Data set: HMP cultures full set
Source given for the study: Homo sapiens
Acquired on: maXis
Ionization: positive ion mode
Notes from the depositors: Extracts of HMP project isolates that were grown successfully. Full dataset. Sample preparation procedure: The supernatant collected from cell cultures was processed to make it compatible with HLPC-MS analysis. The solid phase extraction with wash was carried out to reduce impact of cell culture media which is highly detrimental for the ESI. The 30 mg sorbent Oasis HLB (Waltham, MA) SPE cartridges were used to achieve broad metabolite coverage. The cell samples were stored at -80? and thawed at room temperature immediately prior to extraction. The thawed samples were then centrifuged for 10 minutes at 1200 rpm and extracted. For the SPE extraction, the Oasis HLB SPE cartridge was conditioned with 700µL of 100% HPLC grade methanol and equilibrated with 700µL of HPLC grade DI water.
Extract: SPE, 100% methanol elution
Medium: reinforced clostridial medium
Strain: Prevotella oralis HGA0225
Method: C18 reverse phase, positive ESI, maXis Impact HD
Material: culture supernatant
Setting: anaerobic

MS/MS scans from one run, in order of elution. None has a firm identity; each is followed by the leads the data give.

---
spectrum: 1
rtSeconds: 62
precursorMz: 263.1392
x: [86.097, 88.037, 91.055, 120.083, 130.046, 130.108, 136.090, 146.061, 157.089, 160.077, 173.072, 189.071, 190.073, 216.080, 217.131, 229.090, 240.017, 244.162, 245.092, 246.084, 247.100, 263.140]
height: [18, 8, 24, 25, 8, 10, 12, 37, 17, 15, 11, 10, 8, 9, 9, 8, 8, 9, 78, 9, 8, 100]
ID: Tentative composition C14H19N2O3+. This scan alone may not settle the call.

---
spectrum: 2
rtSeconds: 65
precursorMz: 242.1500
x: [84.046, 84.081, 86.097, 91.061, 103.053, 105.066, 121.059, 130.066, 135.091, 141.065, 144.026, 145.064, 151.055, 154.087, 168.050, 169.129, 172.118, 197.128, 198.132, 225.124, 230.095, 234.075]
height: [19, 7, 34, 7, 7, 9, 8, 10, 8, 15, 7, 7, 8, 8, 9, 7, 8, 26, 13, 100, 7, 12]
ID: Tentative composition C11H20N3O3+.
Assigned peaks: 84.081 = C5H10N+ loss of C6H10N2O3; 86.097 = C5H12N+ loss of C6H8N2O3; 103.053 = C8H7+ loss of C3H13N3O3; 105.066 = C3H9N2O2+ loss of C8H11NO; 130.066 = C9H8N+ loss of C2H12N2O3; 135.091 = C8H11N2+ loss of C3H9NO3; 141.065 = C6H9N2O2+ loss of C5H11NO; 145.064 = C10H9O+ loss of CH11N3O2; 197.128 = C10H17N2O2+ loss of CH3NO; 225.124 = C11H17N2O3+ loss of NH3

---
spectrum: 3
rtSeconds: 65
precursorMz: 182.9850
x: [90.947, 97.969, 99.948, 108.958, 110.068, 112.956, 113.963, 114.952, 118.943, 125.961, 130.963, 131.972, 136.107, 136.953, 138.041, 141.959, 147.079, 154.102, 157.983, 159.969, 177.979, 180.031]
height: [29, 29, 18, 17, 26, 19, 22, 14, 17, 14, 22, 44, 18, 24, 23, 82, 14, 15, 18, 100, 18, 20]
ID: Likely inorganic or metal-containing ion. This scan alone may not settle the call.

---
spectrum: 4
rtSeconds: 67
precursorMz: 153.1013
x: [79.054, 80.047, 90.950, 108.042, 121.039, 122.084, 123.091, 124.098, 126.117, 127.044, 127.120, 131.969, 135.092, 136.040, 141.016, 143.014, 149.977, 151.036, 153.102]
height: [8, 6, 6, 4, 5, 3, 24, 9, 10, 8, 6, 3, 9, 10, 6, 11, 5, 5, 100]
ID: Composition C8H13N2O+; not identified further. This scan alone may not settle the call.

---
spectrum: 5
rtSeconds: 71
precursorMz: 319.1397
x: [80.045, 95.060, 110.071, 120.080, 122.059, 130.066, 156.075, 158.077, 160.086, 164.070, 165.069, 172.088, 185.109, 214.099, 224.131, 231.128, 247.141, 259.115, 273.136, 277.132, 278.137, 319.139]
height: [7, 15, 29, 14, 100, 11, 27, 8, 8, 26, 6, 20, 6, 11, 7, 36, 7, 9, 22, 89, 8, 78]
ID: Likely formula C15H18N4O4 ([M+H]+, ion C15H19N4O4+). Likely class: Carboxylic acids and derivatives.
Candidates for C15H18N4O4 [M+H]+, with the chance of each: CC(=O)c1cccn1CCC(=O)NC(Cc1cnc[nH]1)C(=O)O (in silico), p=0.17; not listed, p=0.83
Assigned peaks: 95.060 = C5H7N2+; 110.071 = C5H8N3+; 120.080 = C8H10N+ loss of C7H9N3O4; 122.059 = C7H8NO+ loss of C8H11N3O3; 130.066 = C9H8N+ loss of C6H11N3O4; 156.075 = C6H10N3O2+ loss of C9H9NO2; 160.086 = C9H10N3+ loss of C6H9NO4; 164.070 = C9H10NO2+ loss of C6H9N3O2; 165.069 = C13H9+ loss of C2H10N4O4; 172.088 = C12H12O+•; 273.136 = C14H17N4O2+ loss of CH2O2; 319.139 = C15H19N4O4+ (precursor)

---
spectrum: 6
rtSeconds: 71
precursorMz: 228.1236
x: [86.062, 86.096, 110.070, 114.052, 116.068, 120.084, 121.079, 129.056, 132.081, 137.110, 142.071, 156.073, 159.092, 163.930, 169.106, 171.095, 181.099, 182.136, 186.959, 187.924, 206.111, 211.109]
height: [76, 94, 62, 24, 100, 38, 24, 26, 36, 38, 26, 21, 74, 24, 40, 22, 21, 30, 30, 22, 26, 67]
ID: Tentative composition C11H18NO4+. This scan alone may not settle the call. Some main peaks are unassigned, so the spectrum may be mixed.

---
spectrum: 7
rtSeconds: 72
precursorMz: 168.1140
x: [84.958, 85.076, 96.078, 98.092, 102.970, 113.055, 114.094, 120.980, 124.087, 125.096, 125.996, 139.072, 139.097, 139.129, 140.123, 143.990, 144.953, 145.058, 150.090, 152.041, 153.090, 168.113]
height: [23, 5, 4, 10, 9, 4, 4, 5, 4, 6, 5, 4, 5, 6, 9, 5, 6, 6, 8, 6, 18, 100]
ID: Composition C8H14N3O+; not identified further. This scan alone may not settle the call.

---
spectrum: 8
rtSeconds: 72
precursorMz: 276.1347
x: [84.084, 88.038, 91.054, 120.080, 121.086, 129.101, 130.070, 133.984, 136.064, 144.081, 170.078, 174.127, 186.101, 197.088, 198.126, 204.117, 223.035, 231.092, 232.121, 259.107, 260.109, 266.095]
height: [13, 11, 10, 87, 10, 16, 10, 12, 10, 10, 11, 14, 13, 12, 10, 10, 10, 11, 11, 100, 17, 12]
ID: Tentative composition C14H18N3O3+.
Assigned peaks: 88.038 = C3H6NO2+ loss of C11H12N2O; 91.054 = C7H7+ loss of C7H11N3O3; 120.080 = C8H10N+ loss of C6H8N2O3; 129.101 = C6H13N2O+ loss of C8H5NO2; 144.081 = C10H10N+ loss of C4H8N2O3; 174.127 = C12H16N+ loss of C2H2N2O3; 186.101 = C11H12N3+ loss of C3H6O3; 232.121 = C13H16N2O2+•; 259.107 = C14H15N2O3+ loss of NH3

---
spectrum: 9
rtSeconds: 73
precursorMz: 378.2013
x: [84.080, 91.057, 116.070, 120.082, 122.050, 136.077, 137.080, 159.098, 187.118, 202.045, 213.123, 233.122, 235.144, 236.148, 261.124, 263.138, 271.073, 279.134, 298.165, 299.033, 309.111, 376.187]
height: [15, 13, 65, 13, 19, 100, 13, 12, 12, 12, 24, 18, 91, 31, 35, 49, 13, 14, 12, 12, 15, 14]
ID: Tentative composition C19H28N3O5+.
Candidates for C19H27N3O5 [M+H]+, with the chance of each: Val-Tyr-Pro, CC(C)C(N)C(=O)NC(Cc1ccc(O)cc1)C(=O)N1CCCC1C(=O)O, p=0.29; Tyr-Val-Pro, CC(C)C(NC(=O)C(N)Cc1ccc(O)cc1)C(=O)N1CCCC1C(=O)O, p=0.10; not listed, p=0.61
Assigned peaks: 84.080 = C5H10N+; 116.070 = C5H10NO2+; 202.045 = C6H8N3O5+ loss of C13H20; 213.123 = C10H17N2O3+ loss of C9H11NO2; 235.144 = C13H19N2O2+ loss of C6H9NO3; 261.124 = C14H17N2O3+ loss of C5H11NO2; 263.138 = C14H19N2O3+ loss of C5H9NO2; 279.134 = C14H19N2O4+ loss of C5H9NO; 298.165 = C15H24NO5+ loss of C4H4N2

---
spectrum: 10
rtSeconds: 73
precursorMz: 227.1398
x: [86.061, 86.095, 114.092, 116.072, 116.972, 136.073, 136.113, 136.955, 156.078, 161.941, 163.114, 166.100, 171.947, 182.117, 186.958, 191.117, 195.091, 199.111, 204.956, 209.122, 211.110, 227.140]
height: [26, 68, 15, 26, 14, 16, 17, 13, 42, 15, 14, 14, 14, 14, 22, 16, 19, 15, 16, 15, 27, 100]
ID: Tentative composition C11H19N2O3+. This scan alone may not settle the call.

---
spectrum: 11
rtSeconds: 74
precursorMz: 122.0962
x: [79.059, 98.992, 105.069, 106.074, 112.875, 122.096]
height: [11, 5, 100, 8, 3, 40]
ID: Composition C8H12N+; not identified further. This scan alone may not settle the call.
Assigned peaks: 105.069 = C8H9+ loss of NH3; 122.096 = C8H12N+ (precursor)

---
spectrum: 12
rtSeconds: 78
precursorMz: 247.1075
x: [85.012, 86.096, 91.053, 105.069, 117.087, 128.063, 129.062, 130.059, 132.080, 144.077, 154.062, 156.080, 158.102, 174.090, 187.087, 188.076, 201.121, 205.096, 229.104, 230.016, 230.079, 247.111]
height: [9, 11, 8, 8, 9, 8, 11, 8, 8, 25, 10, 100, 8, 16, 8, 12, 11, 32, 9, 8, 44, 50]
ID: Likely formula C13H14N2O3 ([M+H]+, ion C13H15N2O3+).
Assigned peaks: 91.053 = C7H7+ loss of C6H8N2O3; 105.069 = C8H9+ loss of C5H6N2O3; 132.080 = C9H10N+ loss of C4H5NO3; 154.062 = C8H10O3+•; 156.080 = C11H10N+ loss of C2H5NO3; 174.090 = C11H12NO+ loss of C2H3NO2; 187.087 = C11H11N2O+ loss of C2H4O2; 205.096 = C11H13N2O2+ loss of C2H2O; 230.079 = C13H12NO3+ loss of NH3

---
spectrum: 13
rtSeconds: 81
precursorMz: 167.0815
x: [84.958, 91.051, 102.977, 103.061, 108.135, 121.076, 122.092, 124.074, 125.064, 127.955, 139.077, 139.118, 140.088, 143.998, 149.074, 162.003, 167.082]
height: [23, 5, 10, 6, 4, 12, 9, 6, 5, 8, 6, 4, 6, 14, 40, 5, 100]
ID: Tentative composition C8H11N2O2+.

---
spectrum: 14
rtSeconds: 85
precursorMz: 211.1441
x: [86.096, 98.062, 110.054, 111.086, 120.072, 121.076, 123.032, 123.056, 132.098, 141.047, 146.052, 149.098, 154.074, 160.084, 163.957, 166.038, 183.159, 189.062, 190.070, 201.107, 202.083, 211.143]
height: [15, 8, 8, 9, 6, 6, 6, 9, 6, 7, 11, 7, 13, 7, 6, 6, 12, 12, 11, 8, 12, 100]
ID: Tentative composition C11H19N2O2+.

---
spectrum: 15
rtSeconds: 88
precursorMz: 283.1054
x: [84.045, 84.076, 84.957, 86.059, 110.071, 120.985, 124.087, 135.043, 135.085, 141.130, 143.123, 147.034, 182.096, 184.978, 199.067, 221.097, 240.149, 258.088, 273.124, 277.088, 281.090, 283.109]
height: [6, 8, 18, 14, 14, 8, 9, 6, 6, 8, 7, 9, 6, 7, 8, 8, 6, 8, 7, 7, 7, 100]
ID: Fragments with one fitting formula: 86.059 C4H8NO+, 84.045 C4H6NO+.

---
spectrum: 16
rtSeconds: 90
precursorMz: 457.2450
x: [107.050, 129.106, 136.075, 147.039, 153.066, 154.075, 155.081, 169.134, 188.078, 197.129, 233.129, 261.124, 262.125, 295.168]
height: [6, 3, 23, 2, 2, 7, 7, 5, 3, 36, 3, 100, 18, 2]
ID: Tentatively Mabetailiamide, CC(C)C1NC(=O)C2CCCN2C(=O)C(Cc2ccc(O)cc2)NC(=O)C2CCCN2C1=O or a related isomer (C24H32N4O5, [M+H]+). Likely class: Carboxylic acids and derivatives.
Candidates for C24H32N4O5 [M+H]+, with the chance of each: Mabetailiamide, CC(C)C1NC(=O)C2CCCN2C(=O)C(Cc2ccc(O)cc2)NC(=O)C2CCCN2C1=O, p=0.58; not listed, p=0.42
Assigned peaks: 107.050 = C7H7O+; 136.075 = C8H10NO+; 155.081 = C7H11N2O2+; 169.134 = C9H17N2O+; 197.129 = C10H17N2O2+; 261.124 = C14H17N2O3+ loss of C10H16N2O2

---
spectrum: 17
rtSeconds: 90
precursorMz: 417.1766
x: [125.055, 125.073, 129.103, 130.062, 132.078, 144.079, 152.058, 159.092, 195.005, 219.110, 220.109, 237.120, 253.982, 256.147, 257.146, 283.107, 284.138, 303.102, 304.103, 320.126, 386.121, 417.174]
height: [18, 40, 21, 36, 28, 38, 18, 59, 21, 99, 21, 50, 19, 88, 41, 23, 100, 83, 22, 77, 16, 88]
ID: Likely formula C20H24N4O6 ([M+H]+, ion C20H25N4O6+).
Candidates for C20H24N4O6 [M+H]+, with the chance of each: O=C(O)CC(NC(=O)C(Cc1c[nH]c2ccccc12)NC(=O)C1CCCN1)C(=O)O, p=0.15; NC(Cc1c[nH]c2ccccc12)C(=O)N1CCCC1C(=O)NC(CC(=O)O)C(=O)O, p=0.09; not listed, p=0.76
Assigned peaks: 125.055 = C2H9N2O4+; 129.103 = C6H13N2O+; 144.079 = C10H10N+; 152.058 = C7H8N2O2+•; 159.092 = C10H11N2+; 220.109 = C13H16O3+•; 237.120 = C7H17N4O5+ loss of C13H8O; 256.147 = C17H20O2+•; 283.107 = C16H15N2O3+ loss of C4H10N2O3; 284.138 = C16H18N3O2+ loss of C4H7NO4; 417.174 = C20H25N4O6+ (precursor)

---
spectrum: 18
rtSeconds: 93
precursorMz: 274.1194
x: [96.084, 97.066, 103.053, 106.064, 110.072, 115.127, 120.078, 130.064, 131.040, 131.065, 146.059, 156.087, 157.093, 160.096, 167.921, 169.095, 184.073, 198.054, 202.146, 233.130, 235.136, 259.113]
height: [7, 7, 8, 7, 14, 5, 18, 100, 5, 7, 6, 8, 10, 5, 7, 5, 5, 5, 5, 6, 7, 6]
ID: Likely formula C14H15N3O3 ([M+H]+, ion C14H16N3O3+). This scan alone may not settle the call.
Assigned peaks: 103.053 = C8H7+ loss of C6H9N3O3; 106.064 = C7H8N+ loss of C7H8N2O3; 110.072 = C5H8N3+ loss of C9H8O3; 130.064 = C9H8N+ loss of C5H8N2O3; 146.059 = C9H8NO+ loss of C5H8N2O2; 198.054 = C12H8NO2+ loss of C2H8N2O

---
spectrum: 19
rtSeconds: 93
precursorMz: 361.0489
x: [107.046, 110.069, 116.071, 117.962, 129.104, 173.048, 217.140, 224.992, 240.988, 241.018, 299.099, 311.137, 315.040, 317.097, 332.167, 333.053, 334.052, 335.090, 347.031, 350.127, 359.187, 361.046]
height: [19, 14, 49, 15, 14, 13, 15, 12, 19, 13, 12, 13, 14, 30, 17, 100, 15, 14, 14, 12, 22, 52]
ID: Tentative composition C16H13N2O6S+.

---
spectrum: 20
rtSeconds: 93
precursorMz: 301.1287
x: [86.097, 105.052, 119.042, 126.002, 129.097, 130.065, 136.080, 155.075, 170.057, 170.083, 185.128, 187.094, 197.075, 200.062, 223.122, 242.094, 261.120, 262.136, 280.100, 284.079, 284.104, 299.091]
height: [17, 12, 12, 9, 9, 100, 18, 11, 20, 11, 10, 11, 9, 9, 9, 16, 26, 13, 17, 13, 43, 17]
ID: Tentative composition C15H17N4O3+.
Assigned peaks: 86.097 = C5H12N+; 130.065 = C9H8N+ loss of C6H9N3O3; 170.057 = C9H6N4+•; 170.083 = C11H10N2+•; 284.104 = C15H14N3O3+ loss of NH3

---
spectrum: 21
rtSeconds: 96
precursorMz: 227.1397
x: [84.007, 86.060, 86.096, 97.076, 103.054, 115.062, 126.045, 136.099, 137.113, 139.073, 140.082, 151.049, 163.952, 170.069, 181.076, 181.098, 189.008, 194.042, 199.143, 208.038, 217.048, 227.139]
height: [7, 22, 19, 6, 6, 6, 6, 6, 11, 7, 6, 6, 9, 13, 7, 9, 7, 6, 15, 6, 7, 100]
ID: Composition C11H19N2O3+; not identified further. This scan alone may not settle the call.

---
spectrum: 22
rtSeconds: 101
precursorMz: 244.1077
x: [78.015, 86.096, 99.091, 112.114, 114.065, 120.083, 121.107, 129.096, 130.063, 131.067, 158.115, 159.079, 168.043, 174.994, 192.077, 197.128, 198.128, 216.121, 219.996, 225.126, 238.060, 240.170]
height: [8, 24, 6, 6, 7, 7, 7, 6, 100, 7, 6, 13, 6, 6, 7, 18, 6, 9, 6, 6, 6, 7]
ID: Likely formula C13H13N3O2 ([M+H]+, ion C13H14N3O2+). Some main peaks are unassigned, so the spectrum may be mixed.
